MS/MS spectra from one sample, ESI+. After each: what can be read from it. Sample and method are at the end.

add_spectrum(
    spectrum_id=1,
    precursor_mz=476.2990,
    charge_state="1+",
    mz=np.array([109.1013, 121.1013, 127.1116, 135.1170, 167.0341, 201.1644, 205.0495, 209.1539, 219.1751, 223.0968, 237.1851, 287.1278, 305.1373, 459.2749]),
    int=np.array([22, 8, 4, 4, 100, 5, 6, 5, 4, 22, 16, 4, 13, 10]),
    assignment=["C8H13+", "C9H13+", "C8H15O+", "", "C8H7O4+", "C15H21+", "C11H9O4+", "C13H21O2+", "", "C12H15O4+", "C15H25O2+", "C17H19O4+ (loss of C10H23NO2)", "C17H21O5+ (loss of C10H21NO)", "C27H39O6+ (loss of NH3)"]
)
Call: Tentative composition C27H42NO6+. RT = 5.3 min

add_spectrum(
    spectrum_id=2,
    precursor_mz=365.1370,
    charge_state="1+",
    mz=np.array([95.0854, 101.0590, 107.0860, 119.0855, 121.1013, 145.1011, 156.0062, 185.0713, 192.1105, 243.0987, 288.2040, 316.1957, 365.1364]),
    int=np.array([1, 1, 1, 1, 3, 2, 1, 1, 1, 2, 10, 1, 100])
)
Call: Tentative composition C20H22NaO5+. Another ion of the same compound would help confirm this. RT = 5.3 min

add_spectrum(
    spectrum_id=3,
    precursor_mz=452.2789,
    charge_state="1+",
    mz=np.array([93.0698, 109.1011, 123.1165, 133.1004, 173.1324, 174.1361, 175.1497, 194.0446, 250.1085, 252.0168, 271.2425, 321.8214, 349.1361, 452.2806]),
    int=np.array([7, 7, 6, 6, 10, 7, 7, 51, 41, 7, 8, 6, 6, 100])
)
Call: Tentative composition C23H43KNO5+. Another ion of the same compound would help confirm this. RT = 5.4 min

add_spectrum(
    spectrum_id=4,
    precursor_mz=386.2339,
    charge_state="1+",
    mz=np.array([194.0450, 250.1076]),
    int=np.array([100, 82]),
    assignment=["C9H8NO4+ (loss of C14H24)", "C13H16NO4+ (loss of C10H16)"]
)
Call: C23H32NO4+; most likely C23H31NO4 as [M+H]+. No structure assigned. RT = 5.5 min

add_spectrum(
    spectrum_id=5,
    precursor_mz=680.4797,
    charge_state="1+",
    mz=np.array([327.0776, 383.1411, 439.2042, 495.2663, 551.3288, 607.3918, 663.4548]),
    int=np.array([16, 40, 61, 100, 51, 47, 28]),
    assignment=["C18H16O4P+", "C22H24O4P+", "C26H32O4P+", "C30H40O4P+ (loss of C12H27N)", "C34H48O4P+ (loss of C8H19N)", "C38H56O4P+ (loss of C4H11N)", "C42H64O4P+ (loss of NH3)"]
)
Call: [M+NH4]+ of C42H63O4P, probably Tris(2,4-di-tert-butylphenyl)phosphate, CC(C)(C)c1ccc(OP(=O)(Oc2ccc(C(C)(C)C)cc2C(C)(C)C)Oc2ccc(C(C)(C)C)cc2C(C)(C)C)c(C(C)(C)C)c1. RT = 7.5 min.
Possible structures for C42H63O4P [M+NH4]+ (probability): Tris(2,4-di-tert-butylphenyl)phosphate, CC(C)(C)c1ccc(OP(=O)(Oc2ccc(C(C)(C)C)cc2C(C)(C)C)Oc2ccc(C(C)(C)C)cc2C(C)(C)C)c(C(C)(C)C)c1 (0.84); not listed (0.16)

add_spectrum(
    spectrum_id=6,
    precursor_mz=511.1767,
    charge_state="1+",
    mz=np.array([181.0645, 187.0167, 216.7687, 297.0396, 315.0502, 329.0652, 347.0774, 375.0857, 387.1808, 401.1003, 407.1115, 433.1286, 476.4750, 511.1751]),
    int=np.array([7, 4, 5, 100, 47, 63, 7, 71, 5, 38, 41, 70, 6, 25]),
    assignment=["C13H9O+", "", "", "C16H9O6+", "C16H11O7+ (loss of C15H16)", "C17H13O7+ (loss of C14H14)", "", "C22H15O6+ (loss of C9H12O)", "", "C24H17O6+ (loss of C7H10O)", "C23H19O7+ (loss of C8H8)", "C25H21O7+ (loss of C6H6)", "", "C31H27O7+ (precursor)"]
)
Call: C31H27O7+; most likely C31H26O7 as [M+H]+. No structure assigned. RT = 5.2 min

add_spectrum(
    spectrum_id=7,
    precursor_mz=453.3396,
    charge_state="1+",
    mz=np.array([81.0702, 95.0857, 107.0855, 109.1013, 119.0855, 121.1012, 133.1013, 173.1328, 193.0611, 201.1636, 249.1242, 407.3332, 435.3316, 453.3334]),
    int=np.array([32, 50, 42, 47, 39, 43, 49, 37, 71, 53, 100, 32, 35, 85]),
    assignment=["C6H9+", "C7H11+", "C8H11+", "C8H13+", "C9H11+", "C9H13+", "C10H13+", "C13H17+", "", "C15H21+", "", "C29H43O+ (loss of CH2O2)", "", "C30H45O3+ (precursor)"]
)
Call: The ion is C30H45O3+. A better scan would help confirm this. RT = 5.6 min

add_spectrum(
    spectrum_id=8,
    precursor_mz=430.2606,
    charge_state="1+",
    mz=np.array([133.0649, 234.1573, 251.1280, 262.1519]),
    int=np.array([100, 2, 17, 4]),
    assignment=["C9H9O+", "", "C14H19O4+ (loss of C11H17NO)", ""]
)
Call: Tentative composition C25H36NO5+. RT = 5.2 min

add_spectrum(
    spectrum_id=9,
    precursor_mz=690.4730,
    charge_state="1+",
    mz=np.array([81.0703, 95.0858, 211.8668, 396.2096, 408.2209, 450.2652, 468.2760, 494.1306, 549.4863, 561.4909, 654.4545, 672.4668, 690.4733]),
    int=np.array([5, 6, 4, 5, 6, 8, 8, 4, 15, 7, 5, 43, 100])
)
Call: Neutral losses: 2 H2O to 654.4545. By mass alone: 95.0858 C7H11+, 81.0703 C6H9+. No formula scored well. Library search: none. RT = 5.1 min

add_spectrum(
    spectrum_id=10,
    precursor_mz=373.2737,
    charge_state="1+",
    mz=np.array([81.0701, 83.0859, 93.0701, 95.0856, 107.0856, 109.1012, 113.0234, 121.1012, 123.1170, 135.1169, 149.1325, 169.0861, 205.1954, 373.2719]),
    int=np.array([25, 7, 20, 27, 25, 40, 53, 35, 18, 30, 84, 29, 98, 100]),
    assignment=["C6H9+", "C6H11+", "C7H9+", "C7H11+", "C8H11+", "C8H13+", "C5H5O3+", "C9H13+", "C9H15+", "C10H15+", "C11H17+", "C9H13O3+", "C15H25+ (loss of C9H12O3)", "C24H37O3+ (precursor)"]
)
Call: Tentative composition C24H37O3+. RT = 5.4 min.
Possible structures for C24H36O3 [M+H]+ (probability): CC(C)=CCCC(C)=CCCC(C)=CCOCC(O)COc1ccccc1 (0.10); COc1cc(C)cc(OCC=C(C)CCC=C(C)CCC=C(C)C)c1OC (0.08); not listed (0.82)

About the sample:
Organisms in the study include: Pseudomonas, Bacillus, Melon
Acquired on: Q Exactive
Treatment: Bacillus FZB42
Material: soil
Study: bacterized plants
Accession: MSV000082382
